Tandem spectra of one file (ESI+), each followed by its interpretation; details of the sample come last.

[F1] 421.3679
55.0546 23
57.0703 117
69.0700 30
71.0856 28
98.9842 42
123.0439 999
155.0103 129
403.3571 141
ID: C27H49O3+; most likely C27H48O3 as [M+H]+. No structure assigned. tR 8.4 min.
Peaks: 57.0703 C4H9+ | 123.0439 C7H7O2+ | 403.3571 C27H47O2+
Possible structures for C27H48O3 [M+H]+ (probability): (2,4-didecoxyphenyl)methanol, CCCCCCCCCCOc1ccc(CO)c(OCCCCCCCCCC)c1: 10% | 5-(2-hydroxyhenicosyl)benzene-1,3-diol, CCCCCCCCCCCCCCCCCCCC(O)Cc1cc(O)cc(O)c1 (in silico): 4% | none of these: 86%

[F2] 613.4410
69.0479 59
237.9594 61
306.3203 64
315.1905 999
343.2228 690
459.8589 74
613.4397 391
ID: Ranked ion formulas (unconfirmed): C33H61N2O8+, score 0.16. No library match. tR 8.1 min.

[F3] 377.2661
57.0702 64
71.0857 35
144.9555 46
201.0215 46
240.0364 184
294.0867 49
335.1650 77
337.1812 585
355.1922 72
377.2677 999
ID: By mass alone: 71.0857 C5H11+, 57.0702 C4H9+. No formula scored well. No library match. tR 8.4 min.

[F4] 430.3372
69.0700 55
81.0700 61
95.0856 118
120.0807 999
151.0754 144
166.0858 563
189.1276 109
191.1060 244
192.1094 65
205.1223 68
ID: By mass alone: 120.0807 C8H10N+, 95.0856 C7H11+, 81.0700 C6H9+, 69.0700 C5H9+. No formula scored well. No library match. tR 8.3 min.

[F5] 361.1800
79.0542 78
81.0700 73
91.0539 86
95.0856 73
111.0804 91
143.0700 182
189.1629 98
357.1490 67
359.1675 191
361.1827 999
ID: By mass alone: 143.0700 C7H11O3+, 111.0804 C7H11O+, 95.0856 C7H11+, 91.0539 C7H7+, 81.0700 C6H9+, 79.0542 C6H7+. No formula scored well. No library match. tR 8.1 min.

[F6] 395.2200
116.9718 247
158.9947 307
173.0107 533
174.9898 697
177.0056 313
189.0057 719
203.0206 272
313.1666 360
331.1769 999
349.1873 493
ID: No formula scored well. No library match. tR 8.2 min.

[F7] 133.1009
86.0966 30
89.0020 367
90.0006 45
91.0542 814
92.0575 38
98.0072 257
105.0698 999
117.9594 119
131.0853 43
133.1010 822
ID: C10H13+; most likely C10H14O as [M+H-H2O]+. No structure assigned. A better scan would help confirm this. tR 8.2 min.
Peaks: 91.0542 C7H7+ | 105.0698 C8H9+ | 133.1010 precursor
Possible structures for C10H14O [M+H-H2O]+ (probability): 4-tert-Butylphenol, CC(C)(C)c1ccc(O)cc1: 12% | p-Cymen-8-ol, Cc1ccc(C(C)(C)O)cc1: 4% | Cuminyl alcohol, CC(C)c1ccc(CO)cc1: 3% | none of these: 81%

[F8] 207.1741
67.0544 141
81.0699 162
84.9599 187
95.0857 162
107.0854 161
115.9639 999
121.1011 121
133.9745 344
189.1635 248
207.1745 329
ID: C14H23O+; most likely C14H22O as [M+H]+. No structure assigned. tR 8.1 min.

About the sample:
Species: Homo sapiens
Instrument: Q Exactive
Preparation in this study: Fecal samples resuspended in 5 or 50 percent ACN or MeOH; Q Exactive LC-MS/MS.
Material: feces
Extract: 50% acetonitrile
Data set: Fecal characterization test dataset
